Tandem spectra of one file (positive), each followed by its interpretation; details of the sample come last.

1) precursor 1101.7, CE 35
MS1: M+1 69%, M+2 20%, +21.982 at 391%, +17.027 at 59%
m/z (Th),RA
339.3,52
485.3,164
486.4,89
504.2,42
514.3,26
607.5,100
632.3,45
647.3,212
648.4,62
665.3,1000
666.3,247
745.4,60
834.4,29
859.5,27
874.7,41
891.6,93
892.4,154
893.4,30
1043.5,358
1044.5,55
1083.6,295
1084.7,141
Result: Tentatively Aureobasidin A, CCC(C)C1NC(=O)C2CCCN2C(=O)C(Cc2ccccc2)N(C)C(=O)C(Cc2ccccc2)NC(=O)C(C(C)C)N(C)C(=O)C(C(C)CC)OC(=O)C(C(C)(C)O)N(C)C(=O)C(CC(C)C)NC(=O)C(C(C)C)N(C)C1=O or a related isomer (C60H92N8O11, [M+H]+). A better scan would help confirm this. tR 33.5 min.
Structure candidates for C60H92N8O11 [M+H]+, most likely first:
- Aureobasidin A, CCC(C)C1NC(=O)C2CCCN2C(=O)C(Cc2ccccc2)N(C)C(=O)C(Cc2ccccc2)NC(=O)C(C(C)C)N(C)C(=O)C(C(C)CC)OC(=O)C(C(C)(C)O)N(C)C(=O)C(CC(C)C)NC(=O)C(C(C)C)N(C)C1=O 0.52
- CCC(C)C1OC(=O)C(C(C)(C)O)N(C)C(=O)C(CC(C)C)NC(=O)C(C(C)C)N(C)C(=O)C(CC(C)C)NC(=O)C2CCCN2C(=O)C(Cc2ccccc2)N(C)C(=O)C(Cc2ccccc2)NC(=O)C(C(C)C)N(C)C1=O 0.06
- CCC(C)C1NC(=O)C2CCCN2C(=O)C(Cc2ccccc2)N(C)C(=O)C(Cc2ccccc2)NC(=O)C(C(C)C)N(C)C(=O)C(C(C)CC)OC(=O)C(C(C)CO)N(C)C(=O)C(CC(C)C)NC(=O)C(C(C)C)N(C)C1=O 0.03
- something else 0.39

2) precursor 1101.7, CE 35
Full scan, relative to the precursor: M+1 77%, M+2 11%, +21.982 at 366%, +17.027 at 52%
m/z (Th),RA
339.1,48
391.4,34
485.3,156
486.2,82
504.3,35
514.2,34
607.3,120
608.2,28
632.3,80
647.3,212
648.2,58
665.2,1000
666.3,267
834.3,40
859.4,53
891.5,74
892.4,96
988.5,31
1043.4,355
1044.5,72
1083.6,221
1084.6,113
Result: Tentatively Aureobasidin A, CCC(C)C1NC(=O)C2CCCN2C(=O)C(Cc2ccccc2)N(C)C(=O)C(Cc2ccccc2)NC(=O)C(C(C)C)N(C)C(=O)C(C(C)CC)OC(=O)C(C(C)(C)O)N(C)C(=O)C(CC(C)C)NC(=O)C(C(C)C)N(C)C1=O or a related isomer (C60H92N8O11, [M+H]+). A better scan would help confirm this. tR 33.5 min.
Structure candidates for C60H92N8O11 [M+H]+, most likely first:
- Aureobasidin A, CCC(C)C1NC(=O)C2CCCN2C(=O)C(Cc2ccccc2)N(C)C(=O)C(Cc2ccccc2)NC(=O)C(C(C)C)N(C)C(=O)C(C(C)CC)OC(=O)C(C(C)(C)O)N(C)C(=O)C(CC(C)C)NC(=O)C(C(C)C)N(C)C1=O 0.52
- CCC(C)C1OC(=O)C(C(C)(C)O)N(C)C(=O)C(CC(C)C)NC(=O)C(C(C)C)N(C)C(=O)C(CC(C)C)NC(=O)C2CCCN2C(=O)C(Cc2ccccc2)N(C)C(=O)C(Cc2ccccc2)NC(=O)C(C(C)C)N(C)C1=O 0.06
- CCC(C)C1NC(=O)C2CCCN2C(=O)C(Cc2ccccc2)N(C)C(=O)C(Cc2ccccc2)NC(=O)C(C(C)C)N(C)C(=O)C(C(C)CC)OC(=O)C(C(C)CO)N(C)C(=O)C(CC(C)C)NC(=O)C(C(C)C)N(C)C1=O 0.03
- something else 0.39

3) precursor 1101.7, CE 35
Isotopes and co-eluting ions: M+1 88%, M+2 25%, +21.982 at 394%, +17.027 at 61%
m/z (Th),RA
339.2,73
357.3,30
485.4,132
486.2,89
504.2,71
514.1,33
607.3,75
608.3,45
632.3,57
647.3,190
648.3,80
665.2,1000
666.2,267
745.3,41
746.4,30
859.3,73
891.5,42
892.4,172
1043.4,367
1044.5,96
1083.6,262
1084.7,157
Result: Tentatively Aureobasidin A, CCC(C)C1NC(=O)C2CCCN2C(=O)C(Cc2ccccc2)N(C)C(=O)C(Cc2ccccc2)NC(=O)C(C(C)C)N(C)C(=O)C(C(C)CC)OC(=O)C(C(C)(C)O)N(C)C(=O)C(CC(C)C)NC(=O)C(C(C)C)N(C)C1=O or a related isomer (C60H92N8O11, [M+H]+). A better scan would help confirm this. tR 33.5 min.
Structure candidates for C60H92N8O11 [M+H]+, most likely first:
- Aureobasidin A, CCC(C)C1NC(=O)C2CCCN2C(=O)C(Cc2ccccc2)N(C)C(=O)C(Cc2ccccc2)NC(=O)C(C(C)C)N(C)C(=O)C(C(C)CC)OC(=O)C(C(C)(C)O)N(C)C(=O)C(CC(C)C)NC(=O)C(C(C)C)N(C)C1=O 0.52
- CCC(C)C1OC(=O)C(C(C)(C)O)N(C)C(=O)C(CC(C)C)NC(=O)C(C(C)C)N(C)C(=O)C(CC(C)C)NC(=O)C2CCCN2C(=O)C(Cc2ccccc2)N(C)C(=O)C(Cc2ccccc2)NC(=O)C(C(C)C)N(C)C1=O 0.06
- CCC(C)C1NC(=O)C2CCCN2C(=O)C(Cc2ccccc2)N(C)C(=O)C(Cc2ccccc2)NC(=O)C(C(C)C)N(C)C(=O)C(C(C)CC)OC(=O)C(C(C)CO)N(C)C(=O)C(CC(C)C)NC(=O)C(C(C)C)N(C)C1=O 0.03
- something else 0.39

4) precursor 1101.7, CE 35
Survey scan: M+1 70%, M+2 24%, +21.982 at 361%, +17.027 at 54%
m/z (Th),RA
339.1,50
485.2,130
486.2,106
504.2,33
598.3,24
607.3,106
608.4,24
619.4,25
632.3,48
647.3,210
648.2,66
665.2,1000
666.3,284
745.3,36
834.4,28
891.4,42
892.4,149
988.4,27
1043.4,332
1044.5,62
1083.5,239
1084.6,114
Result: Tentatively Aureobasidin A, CCC(C)C1NC(=O)C2CCCN2C(=O)C(Cc2ccccc2)N(C)C(=O)C(Cc2ccccc2)NC(=O)C(C(C)C)N(C)C(=O)C(C(C)CC)OC(=O)C(C(C)(C)O)N(C)C(=O)C(CC(C)C)NC(=O)C(C(C)C)N(C)C1=O or a related isomer (C60H92N8O11, [M+H]+). A better scan would help confirm this. tR 33.6 min.
Structure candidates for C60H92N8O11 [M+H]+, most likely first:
- Aureobasidin A, CCC(C)C1NC(=O)C2CCCN2C(=O)C(Cc2ccccc2)N(C)C(=O)C(Cc2ccccc2)NC(=O)C(C(C)C)N(C)C(=O)C(C(C)CC)OC(=O)C(C(C)(C)O)N(C)C(=O)C(CC(C)C)NC(=O)C(C(C)C)N(C)C1=O 0.52
- CCC(C)C1OC(=O)C(C(C)(C)O)N(C)C(=O)C(CC(C)C)NC(=O)C(C(C)C)N(C)C(=O)C(CC(C)C)NC(=O)C2CCCN2C(=O)C(Cc2ccccc2)N(C)C(=O)C(Cc2ccccc2)NC(=O)C(C(C)C)N(C)C1=O 0.03
- something else 0.45

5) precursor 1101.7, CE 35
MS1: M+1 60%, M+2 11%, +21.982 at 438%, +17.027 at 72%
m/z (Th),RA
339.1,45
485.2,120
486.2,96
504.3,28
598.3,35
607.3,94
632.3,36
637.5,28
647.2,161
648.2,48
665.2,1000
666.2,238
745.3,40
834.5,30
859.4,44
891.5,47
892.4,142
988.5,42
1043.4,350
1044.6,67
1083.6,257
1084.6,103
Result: Tentatively Aureobasidin A, CCC(C)C1NC(=O)C2CCCN2C(=O)C(Cc2ccccc2)N(C)C(=O)C(Cc2ccccc2)NC(=O)C(C(C)C)N(C)C(=O)C(C(C)CC)OC(=O)C(C(C)(C)O)N(C)C(=O)C(CC(C)C)NC(=O)C(C(C)C)N(C)C1=O or a related isomer (C60H92N8O11, [M+H]+). A better scan would help confirm this. tR 33.6 min.
Structure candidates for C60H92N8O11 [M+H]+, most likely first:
- Aureobasidin A, CCC(C)C1NC(=O)C2CCCN2C(=O)C(Cc2ccccc2)N(C)C(=O)C(Cc2ccccc2)NC(=O)C(C(C)C)N(C)C(=O)C(C(C)CC)OC(=O)C(C(C)(C)O)N(C)C(=O)C(CC(C)C)NC(=O)C(C(C)C)N(C)C1=O 0.52
- CCC(C)C1OC(=O)C(C(C)(C)O)N(C)C(=O)C(CC(C)C)NC(=O)C(C(C)C)N(C)C(=O)C(CC(C)C)NC(=O)C2CCCN2C(=O)C(Cc2ccccc2)N(C)C(=O)C(Cc2ccccc2)NC(=O)C(C(C)C)N(C)C1=O 0.03
- something else 0.45

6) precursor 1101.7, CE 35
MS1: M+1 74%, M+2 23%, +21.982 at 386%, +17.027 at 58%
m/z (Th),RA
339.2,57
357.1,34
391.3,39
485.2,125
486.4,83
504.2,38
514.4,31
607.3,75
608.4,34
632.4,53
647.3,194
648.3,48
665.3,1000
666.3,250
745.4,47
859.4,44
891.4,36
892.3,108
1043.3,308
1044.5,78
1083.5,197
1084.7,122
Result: Tentatively Aureobasidin A, CCC(C)C1NC(=O)C2CCCN2C(=O)C(Cc2ccccc2)N(C)C(=O)C(Cc2ccccc2)NC(=O)C(C(C)C)N(C)C(=O)C(C(C)CC)OC(=O)C(C(C)(C)O)N(C)C(=O)C(CC(C)C)NC(=O)C(C(C)C)N(C)C1=O or a related isomer (C60H92N8O11, [M+H]+). A better scan would help confirm this. tR 33.6 min.
Structure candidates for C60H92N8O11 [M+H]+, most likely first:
- Aureobasidin A, CCC(C)C1NC(=O)C2CCCN2C(=O)C(Cc2ccccc2)N(C)C(=O)C(Cc2ccccc2)NC(=O)C(C(C)C)N(C)C(=O)C(C(C)CC)OC(=O)C(C(C)(C)O)N(C)C(=O)C(CC(C)C)NC(=O)C(C(C)C)N(C)C1=O 0.52
- CCC(C)C1OC(=O)C(C(C)(C)O)N(C)C(=O)C(CC(C)C)NC(=O)C(C(C)C)N(C)C(=O)C(CC(C)C)NC(=O)C2CCCN2C(=O)C(Cc2ccccc2)N(C)C(=O)C(Cc2ccccc2)NC(=O)C(C(C)C)N(C)C1=O 0.03
- something else 0.45

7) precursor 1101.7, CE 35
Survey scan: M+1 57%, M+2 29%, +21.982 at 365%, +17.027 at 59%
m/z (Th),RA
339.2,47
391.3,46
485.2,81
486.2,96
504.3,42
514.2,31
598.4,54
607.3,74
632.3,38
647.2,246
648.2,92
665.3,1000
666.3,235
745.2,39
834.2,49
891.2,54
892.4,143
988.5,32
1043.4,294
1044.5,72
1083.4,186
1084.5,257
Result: Tentatively Aureobasidin A, CCC(C)C1NC(=O)C2CCCN2C(=O)C(Cc2ccccc2)N(C)C(=O)C(Cc2ccccc2)NC(=O)C(C(C)C)N(C)C(=O)C(C(C)CC)OC(=O)C(C(C)(C)O)N(C)C(=O)C(CC(C)C)NC(=O)C(C(C)C)N(C)C1=O or a related isomer (C60H92N8O11, [M+H]+). A better scan would help confirm this. tR 33.6 min.
Structure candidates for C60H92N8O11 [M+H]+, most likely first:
- Aureobasidin A, CCC(C)C1NC(=O)C2CCCN2C(=O)C(Cc2ccccc2)N(C)C(=O)C(Cc2ccccc2)NC(=O)C(C(C)C)N(C)C(=O)C(C(C)CC)OC(=O)C(C(C)(C)O)N(C)C(=O)C(CC(C)C)NC(=O)C(C(C)C)N(C)C1=O 0.52
- CCC(C)C1OC(=O)C(C(C)(C)O)N(C)C(=O)C(CC(C)C)NC(=O)C(C(C)C)N(C)C(=O)C(CC(C)C)NC(=O)C2CCCN2C(=O)C(Cc2ccccc2)N(C)C(=O)C(Cc2ccccc2)NC(=O)C(C(C)C)N(C)C1=O 0.03
- something else 0.45

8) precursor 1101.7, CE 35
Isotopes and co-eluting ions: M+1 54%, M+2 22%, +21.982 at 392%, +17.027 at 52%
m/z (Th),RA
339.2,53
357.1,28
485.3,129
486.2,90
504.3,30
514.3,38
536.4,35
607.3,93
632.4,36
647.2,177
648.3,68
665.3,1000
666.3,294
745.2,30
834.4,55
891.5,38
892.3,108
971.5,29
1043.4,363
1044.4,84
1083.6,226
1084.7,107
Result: Tentatively Aureobasidin A, CCC(C)C1NC(=O)C2CCCN2C(=O)C(Cc2ccccc2)N(C)C(=O)C(Cc2ccccc2)NC(=O)C(C(C)C)N(C)C(=O)C(C(C)CC)OC(=O)C(C(C)(C)O)N(C)C(=O)C(CC(C)C)NC(=O)C(C(C)C)N(C)C1=O or a related isomer (C60H92N8O11, [M+H]+). A better scan would help confirm this. tR 33.6 min.
Structure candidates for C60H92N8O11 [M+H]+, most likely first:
- Aureobasidin A, CCC(C)C1NC(=O)C2CCCN2C(=O)C(Cc2ccccc2)N(C)C(=O)C(Cc2ccccc2)NC(=O)C(C(C)C)N(C)C(=O)C(C(C)CC)OC(=O)C(C(C)(C)O)N(C)C(=O)C(CC(C)C)NC(=O)C(C(C)C)N(C)C1=O 0.52
- CCC(C)C1OC(=O)C(C(C)(C)O)N(C)C(=O)C(CC(C)C)NC(=O)C(C(C)C)N(C)C(=O)C(CC(C)C)NC(=O)C2CCCN2C(=O)C(Cc2ccccc2)N(C)C(=O)C(Cc2ccccc2)NC(=O)C(C(C)C)N(C)C1=O 0.03
- something else 0.45

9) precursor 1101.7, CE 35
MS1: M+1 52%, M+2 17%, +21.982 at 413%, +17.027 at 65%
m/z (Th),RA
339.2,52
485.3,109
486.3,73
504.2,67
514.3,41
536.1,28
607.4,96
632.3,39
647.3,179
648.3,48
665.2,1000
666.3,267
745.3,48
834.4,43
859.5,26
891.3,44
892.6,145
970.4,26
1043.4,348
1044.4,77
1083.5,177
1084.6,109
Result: Tentative composition C60H93N8O11+. A better scan would help confirm this. tR 33.7 min.

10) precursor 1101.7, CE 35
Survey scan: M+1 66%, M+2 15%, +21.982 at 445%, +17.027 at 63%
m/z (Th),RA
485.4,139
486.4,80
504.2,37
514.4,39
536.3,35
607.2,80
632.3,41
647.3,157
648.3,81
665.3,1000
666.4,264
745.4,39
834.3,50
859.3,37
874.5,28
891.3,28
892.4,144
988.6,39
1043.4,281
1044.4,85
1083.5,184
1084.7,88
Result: Tentatively Aureobasidin A, CCC(C)C1NC(=O)C2CCCN2C(=O)C(Cc2ccccc2)N(C)C(=O)C(Cc2ccccc2)NC(=O)C(C(C)C)N(C)C(=O)C(C(C)CC)OC(=O)C(C(C)(C)O)N(C)C(=O)C(CC(C)C)NC(=O)C(C(C)C)N(C)C1=O or a related isomer (C60H92N8O11, [M+H]+). A better scan would help confirm this. tR 33.7 min.
Structure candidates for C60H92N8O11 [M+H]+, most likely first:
- Aureobasidin A, CCC(C)C1NC(=O)C2CCCN2C(=O)C(Cc2ccccc2)N(C)C(=O)C(Cc2ccccc2)NC(=O)C(C(C)C)N(C)C(=O)C(C(C)CC)OC(=O)C(C(C)(C)O)N(C)C(=O)C(CC(C)C)NC(=O)C(C(C)C)N(C)C1=O 0.52
- CCC(C)C1OC(=O)C(C(C)(C)O)N(C)C(=O)C(CC(C)C)NC(=O)C(C(C)C)N(C)C(=O)C(CC(C)C)NC(=O)C2CCCN2C(=O)C(Cc2ccccc2)N(C)C(=O)C(Cc2ccccc2)NC(=O)C(C(C)C)N(C)C1=O 0.03
- something else 0.45

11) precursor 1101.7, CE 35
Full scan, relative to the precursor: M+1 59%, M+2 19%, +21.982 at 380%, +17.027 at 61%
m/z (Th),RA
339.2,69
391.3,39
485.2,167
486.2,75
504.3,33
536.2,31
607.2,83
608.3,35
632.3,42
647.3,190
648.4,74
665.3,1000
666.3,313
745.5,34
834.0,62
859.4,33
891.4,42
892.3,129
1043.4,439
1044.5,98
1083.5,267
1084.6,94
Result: Tentatively Aureobasidin A, CCC(C)C1NC(=O)C2CCCN2C(=O)C(Cc2ccccc2)N(C)C(=O)C(Cc2ccccc2)NC(=O)C(C(C)C)N(C)C(=O)C(C(C)CC)OC(=O)C(C(C)(C)O)N(C)C(=O)C(CC(C)C)NC(=O)C(C(C)C)N(C)C1=O or a related isomer (C60H92N8O11, [M+H]+). A better scan would help confirm this. tR 33.7 min.
Structure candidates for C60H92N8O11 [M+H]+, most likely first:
- Aureobasidin A, CCC(C)C1NC(=O)C2CCCN2C(=O)C(Cc2ccccc2)N(C)C(=O)C(Cc2ccccc2)NC(=O)C(C(C)C)N(C)C(=O)C(C(C)CC)OC(=O)C(C(C)(C)O)N(C)C(=O)C(CC(C)C)NC(=O)C(C(C)C)N(C)C1=O 0.52
- CCC(C)C1OC(=O)C(C(C)(C)O)N(C)C(=O)C(CC(C)C)NC(=O)C(C(C)C)N(C)C(=O)C(CC(C)C)NC(=O)C2CCCN2C(=O)C(Cc2ccccc2)N(C)C(=O)C(Cc2ccccc2)NC(=O)C(C(C)C)N(C)C1=O 0.03
- something else 0.45

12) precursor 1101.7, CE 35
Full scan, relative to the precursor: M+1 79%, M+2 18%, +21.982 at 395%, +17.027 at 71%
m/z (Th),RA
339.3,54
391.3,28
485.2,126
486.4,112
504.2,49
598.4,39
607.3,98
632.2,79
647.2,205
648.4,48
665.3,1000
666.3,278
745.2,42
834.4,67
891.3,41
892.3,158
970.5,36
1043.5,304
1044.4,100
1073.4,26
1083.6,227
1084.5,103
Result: Tentatively Aureobasidin A, CCC(C)C1NC(=O)C2CCCN2C(=O)C(Cc2ccccc2)N(C)C(=O)C(Cc2ccccc2)NC(=O)C(C(C)C)N(C)C(=O)C(C(C)CC)OC(=O)C(C(C)(C)O)N(C)C(=O)C(CC(C)C)NC(=O)C(C(C)C)N(C)C1=O or a related isomer (C60H92N8O11, [M+H]+). A better scan would help confirm this. tR 33.7 min.
Structure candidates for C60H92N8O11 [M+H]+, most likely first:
- Aureobasidin A, CCC(C)C1NC(=O)C2CCCN2C(=O)C(Cc2ccccc2)N(C)C(=O)C(Cc2ccccc2)NC(=O)C(C(C)C)N(C)C(=O)C(C(C)CC)OC(=O)C(C(C)(C)O)N(C)C(=O)C(CC(C)C)NC(=O)C(C(C)C)N(C)C1=O 0.52
- CCC(C)C1OC(=O)C(C(C)(C)O)N(C)C(=O)C(CC(C)C)NC(=O)C(C(C)C)N(C)C(=O)C(CC(C)C)NC(=O)C2CCCN2C(=O)C(Cc2ccccc2)N(C)C(=O)C(Cc2ccccc2)NC(=O)C(C(C)C)N(C)C1=O 0.03
- something else 0.45

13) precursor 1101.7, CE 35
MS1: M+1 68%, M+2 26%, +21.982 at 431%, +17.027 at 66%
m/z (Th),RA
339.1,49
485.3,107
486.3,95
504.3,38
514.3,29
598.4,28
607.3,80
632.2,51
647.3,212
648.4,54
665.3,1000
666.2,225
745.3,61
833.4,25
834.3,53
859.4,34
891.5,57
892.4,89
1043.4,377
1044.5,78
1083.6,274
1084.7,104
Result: Tentatively Aureobasidin A, CCC(C)C1NC(=O)C2CCCN2C(=O)C(Cc2ccccc2)N(C)C(=O)C(Cc2ccccc2)NC(=O)C(C(C)C)N(C)C(=O)C(C(C)CC)OC(=O)C(C(C)(C)O)N(C)C(=O)C(CC(C)C)NC(=O)C(C(C)C)N(C)C1=O or a related isomer (C60H92N8O11, [M+H]+). A better scan would help confirm this. tR 33.7 min.
Structure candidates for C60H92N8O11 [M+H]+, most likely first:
- Aureobasidin A, CCC(C)C1NC(=O)C2CCCN2C(=O)C(Cc2ccccc2)N(C)C(=O)C(Cc2ccccc2)NC(=O)C(C(C)C)N(C)C(=O)C(C(C)CC)OC(=O)C(C(C)(C)O)N(C)C(=O)C(CC(C)C)NC(=O)C(C(C)C)N(C)C1=O 0.52
- CCC(C)C1OC(=O)C(C(C)(C)O)N(C)C(=O)C(CC(C)C)NC(=O)C(C(C)C)N(C)C(=O)C(CC(C)C)NC(=O)C2CCCN2C(=O)C(Cc2ccccc2)N(C)C(=O)C(Cc2ccccc2)NC(=O)C(C(C)C)N(C)C1=O 0.03
- something else 0.45

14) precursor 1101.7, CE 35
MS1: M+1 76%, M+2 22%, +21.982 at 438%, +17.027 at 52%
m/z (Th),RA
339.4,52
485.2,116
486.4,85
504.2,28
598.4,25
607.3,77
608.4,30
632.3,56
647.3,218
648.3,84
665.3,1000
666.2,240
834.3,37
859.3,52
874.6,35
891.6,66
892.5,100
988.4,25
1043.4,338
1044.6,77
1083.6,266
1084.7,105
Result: Tentatively Aureobasidin A, CCC(C)C1NC(=O)C2CCCN2C(=O)C(Cc2ccccc2)N(C)C(=O)C(Cc2ccccc2)NC(=O)C(C(C)C)N(C)C(=O)C(C(C)CC)OC(=O)C(C(C)(C)O)N(C)C(=O)C(CC(C)C)NC(=O)C(C(C)C)N(C)C1=O or a related isomer (C60H92N8O11, [M+H]+). A better scan would help confirm this. tR 33.7 min.
Structure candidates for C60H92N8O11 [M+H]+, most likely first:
- Aureobasidin A, CCC(C)C1NC(=O)C2CCCN2C(=O)C(Cc2ccccc2)N(C)C(=O)C(Cc2ccccc2)NC(=O)C(C(C)C)N(C)C(=O)C(C(C)CC)OC(=O)C(C(C)(C)O)N(C)C(=O)C(CC(C)C)NC(=O)C(C(C)C)N(C)C1=O 0.52
- CCC(C)C1OC(=O)C(C(C)(C)O)N(C)C(=O)C(CC(C)C)NC(=O)C(C(C)C)N(C)C(=O)C(CC(C)C)NC(=O)C2CCCN2C(=O)C(Cc2ccccc2)N(C)C(=O)C(Cc2ccccc2)NC(=O)C(C(C)C)N(C)C1=O 0.03
- something else 0.45

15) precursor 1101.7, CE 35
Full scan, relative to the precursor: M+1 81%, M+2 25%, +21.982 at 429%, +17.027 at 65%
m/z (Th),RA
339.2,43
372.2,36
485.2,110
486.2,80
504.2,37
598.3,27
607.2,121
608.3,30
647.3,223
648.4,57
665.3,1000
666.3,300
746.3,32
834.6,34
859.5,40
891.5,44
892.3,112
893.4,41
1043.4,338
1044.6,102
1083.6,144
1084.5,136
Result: Tentatively Aureobasidin A, CCC(C)C1NC(=O)C2CCCN2C(=O)C(Cc2ccccc2)N(C)C(=O)C(Cc2ccccc2)NC(=O)C(C(C)C)N(C)C(=O)C(C(C)CC)OC(=O)C(C(C)(C)O)N(C)C(=O)C(CC(C)C)NC(=O)C(C(C)C)N(C)C1=O or a related isomer (C60H92N8O11, [M+H]+). A better scan would help confirm this. tR 33.7 min.
Structure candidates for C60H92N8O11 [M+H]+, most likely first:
- Aureobasidin A, CCC(C)C1NC(=O)C2CCCN2C(=O)C(Cc2ccccc2)N(C)C(=O)C(Cc2ccccc2)NC(=O)C(C(C)C)N(C)C(=O)C(C(C)CC)OC(=O)C(C(C)(C)O)N(C)C(=O)C(CC(C)C)NC(=O)C(C(C)C)N(C)C1=O 0.52
- CCC(C)C1OC(=O)C(C(C)(C)O)N(C)C(=O)C(CC(C)C)NC(=O)C(C(C)C)N(C)C(=O)C(CC(C)C)NC(=O)C2CCCN2C(=O)C(Cc2ccccc2)N(C)C(=O)C(Cc2ccccc2)NC(=O)C(C(C)C)N(C)C1=O 0.03
- something else 0.45

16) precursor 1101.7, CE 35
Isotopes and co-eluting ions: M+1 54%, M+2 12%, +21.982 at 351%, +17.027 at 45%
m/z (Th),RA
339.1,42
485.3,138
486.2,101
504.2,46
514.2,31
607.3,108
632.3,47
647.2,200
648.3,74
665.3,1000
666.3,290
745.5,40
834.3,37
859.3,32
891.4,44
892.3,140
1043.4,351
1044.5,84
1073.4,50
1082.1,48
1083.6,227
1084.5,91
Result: Tentatively Aureobasidin A, CCC(C)C1NC(=O)C2CCCN2C(=O)C(Cc2ccccc2)N(C)C(=O)C(Cc2ccccc2)NC(=O)C(C(C)C)N(C)C(=O)C(C(C)CC)OC(=O)C(C(C)(C)O)N(C)C(=O)C(CC(C)C)NC(=O)C(C(C)C)N(C)C1=O or a related isomer (C60H92N8O11, [M+H]+). A better scan would help confirm this. tR 33.8 min.
Structure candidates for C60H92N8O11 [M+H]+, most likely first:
- Aureobasidin A, CCC(C)C1NC(=O)C2CCCN2C(=O)C(Cc2ccccc2)N(C)C(=O)C(Cc2ccccc2)NC(=O)C(C(C)C)N(C)C(=O)C(C(C)CC)OC(=O)C(C(C)(C)O)N(C)C(=O)C(CC(C)C)NC(=O)C(C(C)C)N(C)C1=O 0.52
- CCC(C)C1OC(=O)C(C(C)(C)O)N(C)C(=O)C(CC(C)C)NC(=O)C(C(C)C)N(C)C(=O)C(CC(C)C)NC(=O)C2CCCN2C(=O)C(Cc2ccccc2)N(C)C(=O)C(Cc2ccccc2)NC(=O)C(C(C)C)N(C)C1=O 0.03
- something else 0.45

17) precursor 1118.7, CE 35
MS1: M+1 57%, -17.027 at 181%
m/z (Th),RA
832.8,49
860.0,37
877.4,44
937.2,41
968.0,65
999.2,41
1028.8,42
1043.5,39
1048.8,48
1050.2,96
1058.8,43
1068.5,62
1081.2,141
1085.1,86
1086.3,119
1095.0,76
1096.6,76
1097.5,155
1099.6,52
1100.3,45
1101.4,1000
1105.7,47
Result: Tentative composition C60H96N9O11+. Another ion of the same compound would help confirm this. tR 33.8 min.

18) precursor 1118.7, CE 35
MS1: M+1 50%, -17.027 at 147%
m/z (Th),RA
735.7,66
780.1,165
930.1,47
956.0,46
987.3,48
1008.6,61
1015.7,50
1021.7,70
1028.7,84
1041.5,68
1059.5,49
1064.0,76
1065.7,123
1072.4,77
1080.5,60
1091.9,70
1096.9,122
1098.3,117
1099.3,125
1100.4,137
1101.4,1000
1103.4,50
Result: Tentative composition C60H96N9O11+. Another ion of the same compound would help confirm this. tR 33.8 min.

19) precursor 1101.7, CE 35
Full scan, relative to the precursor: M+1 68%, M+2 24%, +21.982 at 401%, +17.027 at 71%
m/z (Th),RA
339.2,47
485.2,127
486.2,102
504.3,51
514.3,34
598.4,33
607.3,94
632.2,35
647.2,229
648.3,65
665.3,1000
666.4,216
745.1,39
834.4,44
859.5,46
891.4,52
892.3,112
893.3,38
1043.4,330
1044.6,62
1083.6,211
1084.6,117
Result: Tentatively Aureobasidin A, CCC(C)C1NC(=O)C2CCCN2C(=O)C(Cc2ccccc2)N(C)C(=O)C(Cc2ccccc2)NC(=O)C(C(C)C)N(C)C(=O)C(C(C)CC)OC(=O)C(C(C)(C)O)N(C)C(=O)C(CC(C)C)NC(=O)C(C(C)C)N(C)C1=O or a related isomer (C60H92N8O11, [M+H]+). A better scan would help confirm this. tR 33.8 min.
Structure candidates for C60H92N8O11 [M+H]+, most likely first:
- Aureobasidin A, CCC(C)C1NC(=O)C2CCCN2C(=O)C(Cc2ccccc2)N(C)C(=O)C(Cc2ccccc2)NC(=O)C(C(C)C)N(C)C(=O)C(C(C)CC)OC(=O)C(C(C)(C)O)N(C)C(=O)C(CC(C)C)NC(=O)C(C(C)C)N(C)C1=O 0.52
- CCC(C)C1OC(=O)C(C(C)(C)O)N(C)C(=O)C(CC(C)C)NC(=O)C(C(C)C)N(C)C(=O)C(CC(C)C)NC(=O)C2CCCN2C(=O)C(Cc2ccccc2)N(C)C(=O)C(Cc2ccccc2)NC(=O)C(C(C)C)N(C)C1=O 0.03
- something else 0.45

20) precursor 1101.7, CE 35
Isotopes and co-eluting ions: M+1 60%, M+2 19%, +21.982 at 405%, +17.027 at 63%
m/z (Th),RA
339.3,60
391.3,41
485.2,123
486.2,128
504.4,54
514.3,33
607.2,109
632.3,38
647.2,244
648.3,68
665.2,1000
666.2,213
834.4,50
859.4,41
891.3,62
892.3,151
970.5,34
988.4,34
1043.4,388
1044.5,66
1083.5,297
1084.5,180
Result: Tentatively Aureobasidin A, CCC(C)C1NC(=O)C2CCCN2C(=O)C(Cc2ccccc2)N(C)C(=O)C(Cc2ccccc2)NC(=O)C(C(C)C)N(C)C(=O)C(C(C)CC)OC(=O)C(C(C)(C)O)N(C)C(=O)C(CC(C)C)NC(=O)C(C(C)C)N(C)C1=O or a related isomer (C60H92N8O11, [M+H]+). A better scan would help confirm this. tR 33.8 min.
Structure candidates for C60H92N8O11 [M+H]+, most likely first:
- Aureobasidin A, CCC(C)C1NC(=O)C2CCCN2C(=O)C(Cc2ccccc2)N(C)C(=O)C(Cc2ccccc2)NC(=O)C(C(C)C)N(C)C(=O)C(C(C)CC)OC(=O)C(C(C)(C)O)N(C)C(=O)C(CC(C)C)NC(=O)C(C(C)C)N(C)C1=O 0.52
- CCC(C)C1OC(=O)C(C(C)(C)O)N(C)C(=O)C(CC(C)C)NC(=O)C(C(C)C)N(C)C(=O)C(CC(C)C)NC(=O)C2CCCN2C(=O)C(Cc2ccccc2)N(C)C(=O)C(Cc2ccccc2)NC(=O)C(C(C)C)N(C)C1=O 0.03
- something else 0.45

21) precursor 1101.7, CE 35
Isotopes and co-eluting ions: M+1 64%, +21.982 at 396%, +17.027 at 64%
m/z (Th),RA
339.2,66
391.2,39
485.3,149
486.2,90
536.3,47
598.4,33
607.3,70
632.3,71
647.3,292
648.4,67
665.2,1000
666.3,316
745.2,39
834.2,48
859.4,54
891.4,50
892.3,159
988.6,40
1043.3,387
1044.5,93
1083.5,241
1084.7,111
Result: Tentatively Aureobasidin A, CCC(C)C1NC(=O)C2CCCN2C(=O)C(Cc2ccccc2)N(C)C(=O)C(Cc2ccccc2)NC(=O)C(C(C)C)N(C)C(=O)C(C(C)CC)OC(=O)C(C(C)(C)O)N(C)C(=O)C(CC(C)C)NC(=O)C(C(C)C)N(C)C1=O or a related isomer (C60H92N8O11, [M+H]+). A better scan would help confirm this. tR 33.8 min.
Structure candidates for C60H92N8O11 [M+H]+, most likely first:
- Aureobasidin A, CCC(C)C1NC(=O)C2CCCN2C(=O)C(Cc2ccccc2)N(C)C(=O)C(Cc2ccccc2)NC(=O)C(C(C)C)N(C)C(=O)C(C(C)CC)OC(=O)C(C(C)(C)O)N(C)C(=O)C(CC(C)C)NC(=O)C(C(C)C)N(C)C1=O 0.52
- CCC(C)C1OC(=O)C(C(C)(C)O)N(C)C(=O)C(CC(C)C)NC(=O)C(C(C)C)N(C)C(=O)C(CC(C)C)NC(=O)C2CCCN2C(=O)C(Cc2ccccc2)N(C)C(=O)C(Cc2ccccc2)NC(=O)C(C(C)C)N(C)C1=O 0.03
- something else 0.45

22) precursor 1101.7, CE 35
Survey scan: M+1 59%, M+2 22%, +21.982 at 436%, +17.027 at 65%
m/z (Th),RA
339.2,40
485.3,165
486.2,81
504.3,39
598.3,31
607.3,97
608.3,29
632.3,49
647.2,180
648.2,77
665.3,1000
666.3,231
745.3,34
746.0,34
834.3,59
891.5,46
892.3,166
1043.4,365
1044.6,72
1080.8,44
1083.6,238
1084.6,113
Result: Tentatively Aureobasidin A, CCC(C)C1NC(=O)C2CCCN2C(=O)C(Cc2ccccc2)N(C)C(=O)C(Cc2ccccc2)NC(=O)C(C(C)C)N(C)C(=O)C(C(C)CC)OC(=O)C(C(C)(C)O)N(C)C(=O)C(CC(C)C)NC(=O)C(C(C)C)N(C)C1=O or a related isomer (C60H92N8O11, [M+H]+). A better scan would help confirm this. tR 33.9 min.
Structure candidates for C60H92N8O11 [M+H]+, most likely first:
- Aureobasidin A, CCC(C)C1NC(=O)C2CCCN2C(=O)C(Cc2ccccc2)N(C)C(=O)C(Cc2ccccc2)NC(=O)C(C(C)C)N(C)C(=O)C(C(C)CC)OC(=O)C(C(C)(C)O)N(C)C(=O)C(CC(C)C)NC(=O)C(C(C)C)N(C)C1=O 0.52
- CCC(C)C1OC(=O)C(C(C)(C)O)N(C)C(=O)C(CC(C)C)NC(=O)C(C(C)C)N(C)C(=O)C(CC(C)C)NC(=O)C2CCCN2C(=O)C(Cc2ccccc2)N(C)C(=O)C(Cc2ccccc2)NC(=O)C(C(C)C)N(C)C1=O 0.03
- something else 0.45

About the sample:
Instrument: LTQ-FT (Thermo Fisher Scientific)
Sample: blank or medium control
Study: Arabidopsis thaliana leaf metabolite analysis
